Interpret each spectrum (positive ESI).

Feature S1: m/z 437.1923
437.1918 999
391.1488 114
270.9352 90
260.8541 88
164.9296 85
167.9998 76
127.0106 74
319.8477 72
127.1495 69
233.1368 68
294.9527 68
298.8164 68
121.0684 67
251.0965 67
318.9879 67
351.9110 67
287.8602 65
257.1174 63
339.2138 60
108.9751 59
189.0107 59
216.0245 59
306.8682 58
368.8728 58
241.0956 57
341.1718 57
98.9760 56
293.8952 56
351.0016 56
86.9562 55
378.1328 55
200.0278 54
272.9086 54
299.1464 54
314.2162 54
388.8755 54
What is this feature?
Tentative composition C24H30NaO6+. A better scan would help confirm this. Eluted at 5.8 min.

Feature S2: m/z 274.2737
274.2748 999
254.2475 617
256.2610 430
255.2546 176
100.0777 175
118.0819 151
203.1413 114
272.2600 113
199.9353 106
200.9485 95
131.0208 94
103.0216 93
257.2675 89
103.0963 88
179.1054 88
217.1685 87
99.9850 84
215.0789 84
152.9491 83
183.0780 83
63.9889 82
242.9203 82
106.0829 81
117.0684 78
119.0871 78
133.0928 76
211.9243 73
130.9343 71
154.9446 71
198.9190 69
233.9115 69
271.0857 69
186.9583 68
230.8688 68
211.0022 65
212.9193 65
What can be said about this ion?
Tentative composition C16H36NO2+. Eluted at 5.4 min.

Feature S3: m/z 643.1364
333.0617 999
334.0662 168
335.0551 96
311.0737 83
385.0512 55
470.2469 51
450.4526 48
350.4096 45
414.4041 45
252.9110 45
84.0846 44
576.9387 42
120.0773 42
461.1094 42
576.6665 42
165.0573 41 C6H13O3S+
357.9482 40
399.1845 40
428.8751 40
491.8105 39
151.0620 38
366.8985 38
484.1081 38
349.4167 37
602.0137 37
159.0822 37
331.2101 37
438.9786 37
574.4727 37
640.9855 37
374.0922 36
399.8043 36
602.1301 36
616.2694 35
266.0814 35
317.9448 35
Which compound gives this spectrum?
Tentative composition C24H28N8NaO8S2+. A better scan would help confirm this. Estimated probability 0.78. Eluted at 3.9 min.

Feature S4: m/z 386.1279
229.1095 999
230.1150 791
386.1256 556 precursor
231.1219 317 C15H19S+
156.0149 289
215.0927 250 C11H11N4O+
173.0568 210
245.1041 203 C12H13N4O2+
202.1001 151
157.0452 149
106.0637 144
50.8996 131
162.1036 129
323.9280 128
141.0001 124 C6H5O2S+
283.9041 121
125.0533 118
206.9301 112
230.9292 111
239.9302 111
153.0747 109
172.0905 107 C7H14N3S+
243.9252 107
196.9500 106
232.1392 106
303.9136 106
246.1139 104 C14H16NO3+
257.1417 102
289.9958 102
219.0857 101 C10H11N4O2+
290.1990 101
128.9198 99
265.0837 99
299.1155 99
303.1898 99
318.3669 99
Which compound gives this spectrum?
Ion C18H20N5O3S+, likely [M+H]+ of C18H19N5O3S; structure open. Estimated probability 0.80. Eluted at 5.4 min.

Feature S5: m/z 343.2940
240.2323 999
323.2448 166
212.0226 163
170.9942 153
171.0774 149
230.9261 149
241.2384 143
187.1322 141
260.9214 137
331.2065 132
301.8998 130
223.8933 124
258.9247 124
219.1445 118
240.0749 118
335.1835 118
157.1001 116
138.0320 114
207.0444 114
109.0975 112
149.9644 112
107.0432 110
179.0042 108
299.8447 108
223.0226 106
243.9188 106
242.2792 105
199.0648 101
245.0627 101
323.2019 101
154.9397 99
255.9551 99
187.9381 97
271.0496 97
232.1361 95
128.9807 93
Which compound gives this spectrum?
Tentative composition C19H39N2O3+. Some main peaks are unassigned, so the spectrum may be mixed. Eluted at 5.2 min.

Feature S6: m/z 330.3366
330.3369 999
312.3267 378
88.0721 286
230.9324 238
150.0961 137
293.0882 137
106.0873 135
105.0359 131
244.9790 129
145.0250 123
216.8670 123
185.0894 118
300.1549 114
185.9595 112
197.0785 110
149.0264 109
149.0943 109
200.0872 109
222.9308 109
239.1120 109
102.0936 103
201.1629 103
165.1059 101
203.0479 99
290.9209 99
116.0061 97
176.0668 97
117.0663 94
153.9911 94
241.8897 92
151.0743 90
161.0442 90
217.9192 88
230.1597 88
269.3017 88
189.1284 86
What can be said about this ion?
The ion is C20H44NO2+. Some main peaks are unassigned, so the spectrum may be mixed. Eluted at 6.5 min.

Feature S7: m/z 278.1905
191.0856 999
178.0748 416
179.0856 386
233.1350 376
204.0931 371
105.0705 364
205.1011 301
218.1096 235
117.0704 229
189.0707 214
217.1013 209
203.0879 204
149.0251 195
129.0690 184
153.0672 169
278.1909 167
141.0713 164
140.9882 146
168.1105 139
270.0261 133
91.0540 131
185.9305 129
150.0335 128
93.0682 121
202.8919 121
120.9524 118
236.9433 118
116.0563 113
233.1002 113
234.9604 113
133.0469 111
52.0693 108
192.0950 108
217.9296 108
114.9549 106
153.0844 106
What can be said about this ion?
The ion is C20H24N+. Some main peaks are unassigned, so the spectrum may be mixed. Eluted at 1.6 min.

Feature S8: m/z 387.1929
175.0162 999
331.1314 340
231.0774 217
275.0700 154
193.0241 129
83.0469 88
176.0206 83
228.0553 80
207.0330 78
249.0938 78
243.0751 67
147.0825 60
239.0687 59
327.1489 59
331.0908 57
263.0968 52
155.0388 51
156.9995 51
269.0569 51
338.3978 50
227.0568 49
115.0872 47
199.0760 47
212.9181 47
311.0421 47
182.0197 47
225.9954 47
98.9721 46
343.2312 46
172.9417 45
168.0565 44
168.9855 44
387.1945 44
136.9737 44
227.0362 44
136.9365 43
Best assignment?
Tentative composition C21H27N2O5+. Eluted at 5.7 min.

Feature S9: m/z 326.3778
326.3776 999 precursor
186.2225 353 C12H28N+
187.2267 77
121.1018 32
99.0434 32
164.1723 30
185.2159 30
191.1129 28
283.0908 27
324.8519 27
114.0934 26
167.9690 26
197.1929 25
207.1361 25
243.1187 25
297.0049 25
324.3791 25
139.0359 25
205.1154 25
243.9563 25
309.2848 25
310.1490 25
84.0427 24
247.2338 24
216.0948 23
153.1289 23
248.2695 22
178.1596 21
180.8336 21
113.9708 21
311.2913 20
135.1142 20
267.3348 20
301.1683 20
146.1139 19
Best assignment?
Tentatively Didecyl-dimethylammonium, CCCCCCCCCC[N+](C)(C)CCCCCCCCCC or a related isomer (C22H48N, [M]+). Estimated probability 0.58. Eluted at 7.3 min.
Possible structures for C22H48N [M]+ (probability): Didecyl-dimethylammonium, CCCCCCCCCC[N+](C)(C)CCCCCCCCCC: 0.58; other: 0.42

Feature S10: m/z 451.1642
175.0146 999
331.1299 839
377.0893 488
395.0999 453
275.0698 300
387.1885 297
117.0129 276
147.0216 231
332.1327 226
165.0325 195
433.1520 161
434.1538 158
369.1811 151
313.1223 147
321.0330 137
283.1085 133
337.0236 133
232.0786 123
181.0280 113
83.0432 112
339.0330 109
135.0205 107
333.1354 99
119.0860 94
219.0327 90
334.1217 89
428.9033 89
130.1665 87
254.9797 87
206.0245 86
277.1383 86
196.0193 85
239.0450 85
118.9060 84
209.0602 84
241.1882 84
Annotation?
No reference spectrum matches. Formula: undetermined. Losses from the precursor: H2O to 433.1520, C4H8 to 395.0999. Fragments with one fitting formula: 119.0860 C9H11+. Eluted at 5.2 min.

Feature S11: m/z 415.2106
119.0843 999
135.0803 437 C9H11O+
107.0830 290
117.0696 234 C9H9+
120.0927 213
347.9767 141
139.0336 126
91.0540 118 C7H7+
202.0294 116
297.8655 111
193.1217 108 C12H17O2+
149.0628 105
83.0488 104 C5H7O+
113.0595 103 C6H9O2+
369.2750 103
104.0641 101
329.8262 100
147.0623 98
245.0786 98 C12H14NaO4+
105.0779 93
260.9057 93
264.0750 93
291.0804 91
288.0392 90
313.8923 90
264.9350 89
348.8599 89
315.2110 86
157.8461 85
243.0289 85
346.8466 85
366.8722 85
112.0808 83
296.8713 83
351.9411 83
137.0273 80
What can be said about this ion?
Tentatively CC(=O)OCC(=CC(=O)O)CCC1C(C=O)=CC(O)C2C(C)(C)CCCC12C or a related isomer (C22H32O6, [M+Na]+). A better scan would help confirm this. Estimated probability 0.54. Eluted at 5.9 min.
Possible structures for C22H32O6 [M+Na]+ (probability): CC(=O)OCC(=CC(=O)O)CCC1C(C=O)=CC(O)C2C(C)(C)CCCC12C: 0.34; other: 0.66

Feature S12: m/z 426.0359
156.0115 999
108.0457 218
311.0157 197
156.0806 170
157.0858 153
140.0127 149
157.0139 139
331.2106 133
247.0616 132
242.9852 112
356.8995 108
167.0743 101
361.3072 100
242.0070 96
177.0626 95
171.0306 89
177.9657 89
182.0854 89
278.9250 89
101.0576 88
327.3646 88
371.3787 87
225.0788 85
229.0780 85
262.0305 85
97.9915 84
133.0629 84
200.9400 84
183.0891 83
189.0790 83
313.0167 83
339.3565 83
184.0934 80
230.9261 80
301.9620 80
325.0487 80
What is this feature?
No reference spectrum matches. Candidate ion formulas, none certain: C12H17N3O10PS+, score 0.18. Fragments with one fitting formula: 156.0806 C11H10N+, 108.0457 C6H6NO+. Eluted at 4.0 min.

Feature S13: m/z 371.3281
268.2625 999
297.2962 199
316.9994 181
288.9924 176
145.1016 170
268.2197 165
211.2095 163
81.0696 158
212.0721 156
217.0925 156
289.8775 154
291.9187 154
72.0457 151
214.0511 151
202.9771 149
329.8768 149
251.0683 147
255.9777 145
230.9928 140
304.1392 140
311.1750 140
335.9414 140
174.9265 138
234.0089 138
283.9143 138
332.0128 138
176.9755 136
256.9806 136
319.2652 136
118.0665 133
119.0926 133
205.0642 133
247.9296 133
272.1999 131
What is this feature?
Tentative composition C21H43N2O3+. A better scan would help confirm this. Some main peaks are unassigned, so the spectrum may be mixed. Eluted at 5.9 min.

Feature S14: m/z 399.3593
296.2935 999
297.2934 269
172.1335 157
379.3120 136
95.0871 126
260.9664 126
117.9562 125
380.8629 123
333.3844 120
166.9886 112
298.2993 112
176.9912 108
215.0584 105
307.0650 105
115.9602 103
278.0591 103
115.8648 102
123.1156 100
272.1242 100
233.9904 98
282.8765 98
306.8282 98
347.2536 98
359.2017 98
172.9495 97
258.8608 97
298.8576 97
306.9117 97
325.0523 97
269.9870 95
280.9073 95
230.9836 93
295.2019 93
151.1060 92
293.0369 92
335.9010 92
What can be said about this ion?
Ion C23H47N2O3+, likely [M+H]+ of C23H46N2O3; structure open. Some main peaks are unassigned, so the spectrum may be mixed. Eluted at 6.4 min.

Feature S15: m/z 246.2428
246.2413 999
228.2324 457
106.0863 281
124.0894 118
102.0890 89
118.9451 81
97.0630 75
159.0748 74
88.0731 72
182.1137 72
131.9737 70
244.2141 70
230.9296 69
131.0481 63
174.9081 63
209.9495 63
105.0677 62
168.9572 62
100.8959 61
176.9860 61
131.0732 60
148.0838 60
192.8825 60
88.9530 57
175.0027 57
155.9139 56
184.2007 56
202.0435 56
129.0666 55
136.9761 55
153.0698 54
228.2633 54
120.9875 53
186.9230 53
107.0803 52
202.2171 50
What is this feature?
The ion is C14H32NO2+. Eluted at 4.6 min.

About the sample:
Source: Mus musculus
Acquired on: maXis
Material: feces
Method: C18 reverse phase, positive ESI LC-MS/MS
Keywords: Metabolomics
Repository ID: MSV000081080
